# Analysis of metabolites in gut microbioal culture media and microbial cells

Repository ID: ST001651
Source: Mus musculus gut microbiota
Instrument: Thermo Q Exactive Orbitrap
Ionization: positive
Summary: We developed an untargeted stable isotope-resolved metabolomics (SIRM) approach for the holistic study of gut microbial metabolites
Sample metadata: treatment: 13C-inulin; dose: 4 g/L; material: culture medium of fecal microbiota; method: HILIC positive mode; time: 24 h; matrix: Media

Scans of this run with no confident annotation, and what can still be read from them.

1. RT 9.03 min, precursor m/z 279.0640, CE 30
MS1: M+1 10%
102.045 (183, C8H6+•), 102.055 (117, C4H8NO2+ (C5H7NO4S lost)), 109.060 (158, C2H9N2O3+ (C7H6O3S lost)), 120.066 (212, C4H10NO3+ (C5H5NO3S lost)), 122.027 (114, C3H8NO2S+ (C6H7NO4 lost)), 122.063 (212, C4H12NOS+ (C5H3NO5 lost)), 130.050 (179, C5H8NO3+ (C4H7NO3S lost)), 132.011 (427, C4H6NO2S+ (C5H9NO4 lost)), 135.067 (319), 146.027 (999, C5H8NO2S+ (C4H7NO4 lost)), 179.084 (173), 192.087 (140, C7H14NO5+ (C2HNOS lost)), 241.111 (450), 259.122 (271)
Assignment: Ion C9H15N2O6S+, likely [M+H]+ of C9H14N2O6S; structure open. Class: Carboxylic acids and derivatives. A better scan would help confirm this.

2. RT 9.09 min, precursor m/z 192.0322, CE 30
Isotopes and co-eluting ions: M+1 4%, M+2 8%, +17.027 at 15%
84.045 (172, C4H6NO+ (C2H4O3S lost)), 90.055 (249, C3H8NO2+ (C3H2O2S lost)), 100.022 (118, C4H6NS+ (C2H4O4 lost)), 102.055 (166, C4H8NO2+ (C2H2O2S lost)), 103.030 (149), 104.034 (130, C3H6NO3+ (C3H4OS lost)), 128.062 (240), 129.065 (262), 130.050 (999, C5H8NO3+ (CH2OS lost)), 131.053 (100), 146.027 (793, C5H8NO2S+ (CH2O2 lost)), 148.060 (198, C5H10NO4+ (CS lost)), 175.070 (97), 192.032 (468, precursor)
Assignment: Ion C6H10NO4S+, likely [M+H]+ of C6H9NO4S; structure open.
Ranked candidates for C6H9NO4S [M+H]+: 2-methyl-1,3-thiazolidine-2,4-dicarboxylic acid, CC1(C(=O)O)NC(C(=O)O)CS1, p=10%; thiomorpholine-3,5-dicarboxylic acid, O=C(O)C1CSCC(C(=O)O)N1, p=8%; something else, p=82%

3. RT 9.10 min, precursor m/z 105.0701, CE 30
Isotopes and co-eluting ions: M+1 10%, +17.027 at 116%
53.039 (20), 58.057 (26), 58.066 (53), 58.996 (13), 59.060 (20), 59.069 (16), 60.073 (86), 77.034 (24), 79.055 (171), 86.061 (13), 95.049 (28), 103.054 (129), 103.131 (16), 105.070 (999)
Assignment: Best ion formula, uncertain: C8H9+.

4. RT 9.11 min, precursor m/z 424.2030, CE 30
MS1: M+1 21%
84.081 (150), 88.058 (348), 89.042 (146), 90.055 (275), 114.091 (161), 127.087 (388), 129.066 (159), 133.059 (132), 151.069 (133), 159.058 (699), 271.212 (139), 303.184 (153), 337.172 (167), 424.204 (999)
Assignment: Low-mass fragments fit 129.066 C5H9N2O2+, 127.087 C6H11N2O+, 114.091 C6H12NO+, 90.055 C3H8NO2+, 84.081 C5H10N+. Often a marker: 84.081 (lysine or pipecolate immonium); isomers are possible. No confident formula. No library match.

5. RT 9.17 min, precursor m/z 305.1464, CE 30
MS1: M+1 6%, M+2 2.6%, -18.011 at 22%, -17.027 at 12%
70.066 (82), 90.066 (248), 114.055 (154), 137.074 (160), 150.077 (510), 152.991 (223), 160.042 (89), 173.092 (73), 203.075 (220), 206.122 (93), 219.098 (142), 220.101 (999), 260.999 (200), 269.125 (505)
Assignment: Losses from the precursor: 2 H2O to 269.125. Low-mass fragments fit 173.092 C7H13N2O3+, 150.077 C6H8N5+, 114.055 C5H8NO2+, 70.066 C4H8N+. No confident formula. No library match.

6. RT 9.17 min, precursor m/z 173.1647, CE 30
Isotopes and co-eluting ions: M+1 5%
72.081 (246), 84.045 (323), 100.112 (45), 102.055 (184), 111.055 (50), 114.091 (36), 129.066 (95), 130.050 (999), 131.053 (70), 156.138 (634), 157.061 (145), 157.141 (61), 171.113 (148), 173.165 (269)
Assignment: Ion C9H21N2O+, likely [M+H]+ of C9H20N2O; structure open. Some main peaks are unassigned, so the spectrum may be mixed.

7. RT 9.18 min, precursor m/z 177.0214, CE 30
55.019 (46, C3H3O+ (C3H6O3S lost)), 73.029 (75, C3H5O2+ (C3H4O2S lost)), 105.001 (999, C3H5O2S+ (C3H4O2 lost)), 114.001 (57), 115.087 (68), 129.066 (45), 130.050 (49), 131.994 (49), 157.061 (74), 160.006 (168), 160.042 (45), 160.097 (101), 160.151 (70), 175.071 (122)
Assignment: Best ion formula, uncertain: C6H9O4S+. The spectrum may be mixed.

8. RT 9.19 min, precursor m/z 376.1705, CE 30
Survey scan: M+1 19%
70.029 (106, C3H4NO+), 84.045 (176, C4H6NO+), 84.081 (128, C5H10N+), 86.097 (385, C5H12N+), 102.055 (526, C4H8NO2+), 129.102 (244, C6H13N2O+), 130.050 (156, C5H8NO3+), 132.102 (218, C6H14NO2+), 182.045 (231, C8H8NO4+ (C7H18N2O4 lost)), 197.128 (114, C10H17N2O2+ (C5H9NO6 lost)), 199.071 (197, C8H11N2O4+ (C7H15NO4 lost)), 217.082 (999, C8H13N2O5+ (C7H13NO3 lost)), 243.134 (112, C11H19N2O4+ (C4H7NO4 lost)), 245.076 (248, C9H13N2O6+ (C6H13NO2 lost))
Assignment: Tentatively Asp-Glu-Leu, CC(C)CC(NC(=O)C(CCC(=O)O)NC(=O)C(N)CC(=O)O)C(=O)O or a related isomer (C15H25N3O8, [M+H]+).
Ranked candidates for C15H25N3O8 [M+H]+: Asp-Glu-Ile, CCC(C)C(NC(=O)C(CCC(=O)O)NC(=O)C(N)CC(=O)O)C(=O)O, p=9%; Asp-Glu-Leu, CC(C)CC(NC(=O)C(CCC(=O)O)NC(=O)C(N)CC(=O)O)C(=O)O, p=8%; something else, p=83%

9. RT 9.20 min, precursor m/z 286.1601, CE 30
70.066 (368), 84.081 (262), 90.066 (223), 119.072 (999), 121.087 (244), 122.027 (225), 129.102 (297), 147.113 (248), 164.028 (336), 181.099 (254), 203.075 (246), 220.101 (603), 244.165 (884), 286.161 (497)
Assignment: Low-mass fragments fit 147.113 C6H15N2O2+, 129.102 C6H13N2O+, 84.081 C5H10N+, 70.066 C4H8N+. Often a marker: 84.081 (lysine or pipecolate immonium), 70.066 (proline immonium); isomers are possible. No confident formula. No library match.

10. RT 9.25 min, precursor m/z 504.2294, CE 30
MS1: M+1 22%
70.029 (163, C3H4NO+), 84.045 (211, C4H6NO+), 86.097 (237, C5H12N+), 102.055 (167, C4H8NO2+), 129.066 (270, C5H9N2O2+), 130.050 (237, C5H8NO3+), 132.057 (182, C7H6N3+), 132.102 (168, C6H14NO2+), 133.061 (999, C4H9N2O3+), 148.060 (698, C5H10NO4+), 150.067 (699, C7H8N3O+), 151.070 (859), 243.134 (406, C11H19N2O4+), 244.092 (632, C9H14N3O5+)
Assignment: Ion C20H34N5O10+, likely [M+H]+ of C20H33N5O10; structure open. A better scan would help confirm this.

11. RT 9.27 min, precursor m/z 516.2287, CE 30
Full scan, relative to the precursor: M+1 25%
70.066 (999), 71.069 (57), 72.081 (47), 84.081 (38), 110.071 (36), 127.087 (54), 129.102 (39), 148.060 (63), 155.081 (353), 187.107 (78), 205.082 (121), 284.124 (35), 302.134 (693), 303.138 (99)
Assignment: Low-mass fragments fit 155.081 C7H11N2O2+, 127.087 C6H11N2O+, 70.066 C4H8N+. Often a marker: 70.066 (proline immonium); isomers are possible. No confident formula. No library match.

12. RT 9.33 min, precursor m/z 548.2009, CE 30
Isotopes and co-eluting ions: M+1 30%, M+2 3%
72.081 (252, C4H10N+), 84.045 (214, C4H6NO+), 129.066 (133, C5H9N2O2+), 130.050 (304, C5H8NO3+), 146.027 (977, C5H8NO2S+), 147.076 (455, C5H11N2O3+), 177.021 (84, C6H9O4S+), 223.071 (139, C10H11N2O4+), 240.097 (183, C10H14N3O4+), 241.081 (524, C10H13N2O5+), 245.095 (999), 246.099 (108), 258.108 (584, C10H16N3O5+), 273.090 (363)
Assignment: Best ion formula, uncertain: C21H34N5O10S+.

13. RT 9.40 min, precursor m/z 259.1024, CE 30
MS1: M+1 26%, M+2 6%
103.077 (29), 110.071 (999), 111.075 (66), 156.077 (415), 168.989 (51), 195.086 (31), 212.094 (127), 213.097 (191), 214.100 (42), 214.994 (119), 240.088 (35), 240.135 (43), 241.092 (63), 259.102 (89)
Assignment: Losses from the precursor: CH2O2 to 213.097. Low-mass fragments fit 156.077 C6H10N3O2+, 110.071 C5H8N3+. Often a marker: 110.071 (histidine immonium); isomers are possible. No confident formula. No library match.

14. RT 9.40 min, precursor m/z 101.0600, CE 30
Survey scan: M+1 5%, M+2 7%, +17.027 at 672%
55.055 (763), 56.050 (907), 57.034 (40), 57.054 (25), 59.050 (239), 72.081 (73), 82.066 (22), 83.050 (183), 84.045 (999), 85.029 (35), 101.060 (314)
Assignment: Ion formula C5H9O2+; adduct and structure open. Possibly formed in the source. Some main peaks are unassigned, so the spectrum may be mixed.

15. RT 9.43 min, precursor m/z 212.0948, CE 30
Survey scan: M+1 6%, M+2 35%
58.066 (7, C3H8N+ (C4H10O4S lost)), 70.066 (8, C4H8N+ (C3H10O4S lost)), 72.081 (13, C4H10N+ (C3H8O4S lost)), 90.092 (58, C4H12NO+ (C3H6O3S lost)), 95.049 (6, C6H7O+ (CH11NO3S lost)), 106.069 (8, C4H12NS+ (C3H6O4 lost)), 119.061 (9), 119.072 (20), 122.071 (8), 123.011 (31, C3H7O3S+ (C4H11NO lost)), 141.000 (48), 158.027 (25), 168.069 (10, C5H14NO3S+ (C2H4O lost)), 212.095 (999, precursor)
Assignment: Best ion formula, uncertain: C7H18NO4S+.
Ranked candidates for C7H17NO4S [M+H]+: C[N+](C)(CCO)CCCS(=O)(=O)[O-], p=28%; CCN(CCO)CCCS(=O)(=O)O (in silico), p=3%; something else, p=69%

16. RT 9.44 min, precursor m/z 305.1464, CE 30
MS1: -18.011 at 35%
70.066 (199, C4H8N+), 84.081 (227, C5H10N+), 90.066 (277), 114.055 (269, C5H8NO2+ (C6H13N3O4 lost)), 130.050 (200, C5H8NO3+ (C6H13N3O3 lost)), 131.081 (220, C5H11N2O2+ (C6H10N2O4 lost)), 133.061 (236, C4H9N2O3+ (C7H12N2O3 lost)), 150.077 (541), 152.991 (368), 203.075 (252), 220.101 (999), 258.984 (214), 260.999 (477), 269.125 (493, C11H17N4O4+ (2 H2O lost))
Assignment: Best ion formula, uncertain: C11H21N4O6+. This ion alone may not settle the call.

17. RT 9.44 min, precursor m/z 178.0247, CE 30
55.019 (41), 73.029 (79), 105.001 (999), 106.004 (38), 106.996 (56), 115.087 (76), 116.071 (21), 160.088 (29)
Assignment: Low-mass fragments fit 73.029 C3H5O2+. No confident formula. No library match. The spectrum may be mixed.

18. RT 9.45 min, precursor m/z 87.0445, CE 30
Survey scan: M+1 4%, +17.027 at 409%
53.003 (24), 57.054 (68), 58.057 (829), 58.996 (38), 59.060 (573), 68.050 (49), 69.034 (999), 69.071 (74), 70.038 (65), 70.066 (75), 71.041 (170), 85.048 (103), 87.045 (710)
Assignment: Losses from the precursor: H2O to 69.034. Low-mass fragments fit 69.034 C4H5O+. No confident formula. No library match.

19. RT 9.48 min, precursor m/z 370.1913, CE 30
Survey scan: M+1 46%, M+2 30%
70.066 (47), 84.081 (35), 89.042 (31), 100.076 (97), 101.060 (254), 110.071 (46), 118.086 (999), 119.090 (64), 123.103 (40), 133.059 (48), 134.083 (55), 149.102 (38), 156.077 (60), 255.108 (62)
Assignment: Low-mass fragments fit 156.077 C6H10N3O2+, 118.086 C5H12NO2+, 101.060 C5H9O2+, 100.076 C5H10NO+. No confident formula. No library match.

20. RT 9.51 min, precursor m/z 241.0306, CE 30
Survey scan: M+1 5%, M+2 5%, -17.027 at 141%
74.007 (142, C2H4NS+ (C4H9NO4S lost)), 74.024 (224, C2H4NO2+ (C4H9NO2S2 lost)), 78.968 (130, CH3S2+ (C5H10N2O4 lost)), 84.045 (172, C4H6NO+ (C2H7NO3S2 lost)), 120.011 (999, C3H6NO2S+ (C3H7NO2S lost)), 122.027 (389, C3H8NO2S+ (C3H5NO2S lost)), 124.973 (85, C2H5O2S2+ (C4H8N2O2 lost)), 151.983 (898, C3H6NO2S2+ (C3H7NO2 lost)), 152.967 (328, C3H5O3S2+ (C3H8N2O lost)), 160.042 (137, C6H10NO2S+ (H3NO2S lost)), 178.097 (298), 224.988 (82), 225.159 (513), 241.031 (136, precursor)
Assignment: [M+H]+ of C6H12N2O4S2; probably Cystine, NC(CSSCC(N)C(=O)O)C(=O)O or a near isomer.
Ranked candidates for C6H12N2O4S2 [M+H]+: Cystine, NC(CSSCC(N)C(=O)O)C(=O)O, p=35%; something else, p=65%

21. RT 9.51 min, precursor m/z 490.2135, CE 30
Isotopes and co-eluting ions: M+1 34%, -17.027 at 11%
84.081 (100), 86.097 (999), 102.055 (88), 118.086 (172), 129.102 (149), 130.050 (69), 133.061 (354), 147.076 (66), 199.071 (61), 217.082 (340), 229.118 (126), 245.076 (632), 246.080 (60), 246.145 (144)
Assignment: Probably not a sample metabolite as such: magnesium adduct ion, MgC18H34N4O10+.

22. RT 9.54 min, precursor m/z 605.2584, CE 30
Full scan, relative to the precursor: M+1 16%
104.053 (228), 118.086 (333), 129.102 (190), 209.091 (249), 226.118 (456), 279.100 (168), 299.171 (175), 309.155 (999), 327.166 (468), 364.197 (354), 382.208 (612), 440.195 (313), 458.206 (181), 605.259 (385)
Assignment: Low-mass fragments fit 129.102 C6H13N2O+, 118.086 C5H12NO2+. Formula candidates: C33H38FN4O4S+ 0.13. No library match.

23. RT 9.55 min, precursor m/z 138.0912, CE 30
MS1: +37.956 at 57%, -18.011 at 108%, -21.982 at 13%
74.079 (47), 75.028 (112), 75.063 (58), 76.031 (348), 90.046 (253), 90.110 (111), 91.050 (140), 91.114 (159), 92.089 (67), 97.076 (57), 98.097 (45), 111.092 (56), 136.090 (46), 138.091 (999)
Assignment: Ion C8H12NO+, likely [M+H]+ of C8H11NO; structure open.

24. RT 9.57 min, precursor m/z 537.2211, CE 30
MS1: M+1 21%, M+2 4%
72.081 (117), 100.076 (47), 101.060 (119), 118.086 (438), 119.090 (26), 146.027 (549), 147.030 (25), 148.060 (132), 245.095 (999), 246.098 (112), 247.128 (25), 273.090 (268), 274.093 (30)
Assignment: Low-mass fragments fit 118.086 C5H12NO2+, 101.060 C5H9O2+, 72.081 C4H10N+. Formula candidates: C21H37N4O10S+ 0.14. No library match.

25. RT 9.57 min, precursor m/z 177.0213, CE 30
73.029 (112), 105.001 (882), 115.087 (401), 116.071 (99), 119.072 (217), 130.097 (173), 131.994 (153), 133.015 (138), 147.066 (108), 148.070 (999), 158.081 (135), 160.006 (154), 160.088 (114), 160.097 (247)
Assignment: Best ion formula, uncertain: C6H9O4S+. This ion alone may not settle the call. Some main peaks are unassigned, so the spectrum may be mixed. The spectrum may be mixed.

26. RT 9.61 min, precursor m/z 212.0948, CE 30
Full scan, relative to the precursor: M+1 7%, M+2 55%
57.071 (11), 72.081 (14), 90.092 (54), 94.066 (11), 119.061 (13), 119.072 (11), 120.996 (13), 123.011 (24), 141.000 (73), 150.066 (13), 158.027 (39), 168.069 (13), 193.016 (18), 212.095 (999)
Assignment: Best ion formula, uncertain: C7H18NO4S+.

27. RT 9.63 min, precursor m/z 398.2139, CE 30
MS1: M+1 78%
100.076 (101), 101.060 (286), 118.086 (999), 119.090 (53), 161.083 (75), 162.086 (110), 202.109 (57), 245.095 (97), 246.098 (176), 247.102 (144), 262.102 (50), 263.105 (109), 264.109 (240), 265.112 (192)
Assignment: Low-mass fragments fit 118.086 C5H12NO2+, 101.060 C5H9O2+, 100.076 C5H10NO+. No confident formula. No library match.

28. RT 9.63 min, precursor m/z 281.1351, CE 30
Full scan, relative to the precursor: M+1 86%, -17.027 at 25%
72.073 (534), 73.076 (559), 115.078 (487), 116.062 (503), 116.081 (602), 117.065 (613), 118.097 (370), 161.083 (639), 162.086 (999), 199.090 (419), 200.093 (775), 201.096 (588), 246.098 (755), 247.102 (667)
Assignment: Losses from the precursor: H2O + NH3 to 246.098. Low-mass fragments fit 73.076 C3H9N2+. No confident formula. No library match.

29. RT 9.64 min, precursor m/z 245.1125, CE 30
70.066 (999, C4H8N+ (C6H9NO5 lost)), 84.081 (145, C5H10N+ (C5H7NO5 lost)), 96.045 (96, C5H6NO+ (C5H11NO4 lost)), 98.051 (193), 99.055 (154, C4H7N2O+ (C6H10O4 lost)), 120.011 (87), 129.102 (193, C6H13N2O+ (C4H4O4 lost)), 155.080 (92), 156.084 (112), 157.087 (137), 199.090 (100), 200.093 (126, C9H14NO4+ (CH3NO lost)), 209.055 (453), 245.113 (150, precursor)
Assignment: Ion C10H17N2O5+, likely [M+H]+ of C10H16N2O5; structure open. Class: Carboxylic acids and derivatives. A better scan would help confirm this.
Ranked candidates for C10H16N2O5 [M+H]+: Prolylglutamic acid, O=C(O)CCC(NC(=O)C1CCCN1)C(=O)O, p=45%; something else, p=55%
